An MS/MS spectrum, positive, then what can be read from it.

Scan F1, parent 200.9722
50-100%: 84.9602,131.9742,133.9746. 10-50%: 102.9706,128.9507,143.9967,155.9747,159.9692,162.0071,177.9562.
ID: Likely inorganic or metal-containing ion. (p = 0.80). tR 12 s.

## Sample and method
Source: Homo sapiens
Acquired on: Q Exactive
Study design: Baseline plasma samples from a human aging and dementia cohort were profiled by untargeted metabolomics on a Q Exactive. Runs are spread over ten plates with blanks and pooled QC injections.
Material: blood plasma
Dataset: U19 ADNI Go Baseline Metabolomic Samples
